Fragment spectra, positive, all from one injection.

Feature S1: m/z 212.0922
212.0917 58 C10H14NO4+ precursor
194.1180 23
194.0818 37 C10H12NO3+ loss of H2O
184.0980 18 C9H14NO3+ loss of CO
166.0867 21 C9H12NO2+ loss of CH2O2
116.0713 20 C5H10NO2+ loss of C5H4O2
98.0608 27 C5H8NO+
88.0765 17 C4H10NO+
70.0660 100 C4H8N+
69.0343 24 C4H5O+
ID: Ion C10H14NO4+, likely [M+H]+ of C10H13NO4; structure open. Retention 325 s.

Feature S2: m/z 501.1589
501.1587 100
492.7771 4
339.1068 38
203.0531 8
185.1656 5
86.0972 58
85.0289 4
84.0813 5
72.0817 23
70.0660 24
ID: Mass differences fit C6H10O5 to 339.1068. By mass alone: 86.0972 C5H12N+, 85.0289 C4H5O2+, 84.0813 C5H10N+, 70.0660 C4H8N+. Possible markers: 86.0972 (leucine or isoleucine immonium), 70.0660 (proline immonium). Retention 325 s.

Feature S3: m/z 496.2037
479.2747 14
408.1996 14
390.1875 15
229.1556 17
213.1235 20
137.0601 49 C8H9O2+
107.0498 100 C7H7O+
86.0972 33
72.0817 67
70.0660 44
ID: Tentative composition C20H34NO13+. Retention 327 s.

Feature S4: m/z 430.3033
430.3077 22 C20H40N5O5+ precursor
255.0297 100
167.0816 14 C8H11N2O2+
129.1027 33 C6H13N2O+
110.0717 26 C5H8N3+
107.0497 16 C7H7O+
86.0972 76 C5H12N+
84.0815 24 C5H10N+
84.0452 16 C4H6NO+
72.0816 40 C4H10N+
ID: Tentative composition C20H40N5O5+. Retention 326 s.

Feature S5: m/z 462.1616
462.1609 20 C19H28NO12+ precursor
283.0825 11 C13H15O7+
265.1444 13 C15H21O4+
265.0718 8 C13H13O6+
127.0396 5 C6H7O3+
123.0446 15 C7H7O2+
108.0532 7
107.0498 100 C7H7O+
97.0290 5 C5H5O2+
85.0292 19 C4H5O2+
ID: Tentative composition C19H28NO12+. Retention 326 s.

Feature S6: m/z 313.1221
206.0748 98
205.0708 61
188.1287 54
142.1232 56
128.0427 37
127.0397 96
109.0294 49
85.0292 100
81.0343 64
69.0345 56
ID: By mass alone: 142.1232 C8H16NO+, 127.0397 C6H7O3+, 109.0294 C6H5O2+, 85.0292 C4H5O2+, 81.0343 C5H5O+. Retention 326 s.

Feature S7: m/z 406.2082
251.0647 58
145.0502 47 C6H9O4+
141.0552 56 C7H9O3+
127.0396 79 C6H7O3+
123.0447 89 C7H7O2+
109.0292 96 C6H5O2+
105.0189 50 C3H5O4+
97.0292 44 C5H5O2+
85.0292 100 C4H5O2+
69.0344 35 C4H5O+
ID: Tentative composition C18H32NO9+. Retention 326 s.

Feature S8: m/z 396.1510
352.1100 39
310.0980 18
264.1465 19 C11H22NO6+
249.0615 23 C9H13O8+
145.0499 19 C6H9O4+
127.0398 40 C6H7O3+
107.0499 100 C7H7O+
97.0291 21 C5H5O2+
85.0291 18 C4H5O2+
70.0660 29
ID: Tentative composition C15H26NO11+. Retention 326 s.

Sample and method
Source: Cyrtopodium glutiniferum
Acquired on: Q Exactive Plus
Preparation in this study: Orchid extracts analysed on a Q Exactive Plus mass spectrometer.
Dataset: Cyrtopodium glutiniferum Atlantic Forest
